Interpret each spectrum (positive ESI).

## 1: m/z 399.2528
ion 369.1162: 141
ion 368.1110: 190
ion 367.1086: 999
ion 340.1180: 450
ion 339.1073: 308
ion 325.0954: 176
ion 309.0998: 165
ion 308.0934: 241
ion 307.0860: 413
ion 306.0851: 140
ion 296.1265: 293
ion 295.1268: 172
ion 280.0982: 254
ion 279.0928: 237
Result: Tentative composition C25H35O4+. A better scan would help confirm this. Much of the strong signal is not assigned to this ion. RT = 263 s

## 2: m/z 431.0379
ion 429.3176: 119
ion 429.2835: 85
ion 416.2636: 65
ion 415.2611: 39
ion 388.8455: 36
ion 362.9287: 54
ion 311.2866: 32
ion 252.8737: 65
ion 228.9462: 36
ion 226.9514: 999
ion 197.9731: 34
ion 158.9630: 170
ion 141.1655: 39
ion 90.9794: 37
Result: Likely inorganic or metal-containing ion. Estimated probability 0.80. RT = 681 s

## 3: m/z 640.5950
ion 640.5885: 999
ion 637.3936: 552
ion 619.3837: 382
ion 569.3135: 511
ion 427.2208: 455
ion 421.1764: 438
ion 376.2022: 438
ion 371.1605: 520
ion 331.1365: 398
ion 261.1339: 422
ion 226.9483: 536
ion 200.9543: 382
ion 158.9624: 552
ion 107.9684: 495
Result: Tentative composition C39H78NO5+. A better scan would help confirm this. RT = 688 s

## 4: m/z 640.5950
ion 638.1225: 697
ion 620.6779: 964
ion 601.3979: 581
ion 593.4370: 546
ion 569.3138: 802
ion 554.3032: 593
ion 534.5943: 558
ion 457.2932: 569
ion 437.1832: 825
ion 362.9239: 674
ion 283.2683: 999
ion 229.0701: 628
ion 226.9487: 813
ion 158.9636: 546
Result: Tentative composition C39H78NO5+. A better scan would help confirm this. RT = 724 s

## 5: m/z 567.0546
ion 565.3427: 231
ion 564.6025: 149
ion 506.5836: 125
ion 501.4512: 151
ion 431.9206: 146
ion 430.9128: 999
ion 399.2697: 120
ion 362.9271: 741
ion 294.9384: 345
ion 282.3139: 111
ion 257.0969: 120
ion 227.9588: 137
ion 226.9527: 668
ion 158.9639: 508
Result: Likely inorganic or metal-containing ion. A better scan would help confirm this. Estimated probability 0.69. RT = 741 s

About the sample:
Species: Cyanobacteria
Acquired on: maXis
Preparation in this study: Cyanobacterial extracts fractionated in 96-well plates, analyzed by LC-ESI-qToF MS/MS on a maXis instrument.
Method: LC-ESI-qToF MS/MS, maXis
Data set: Cyanobacteria
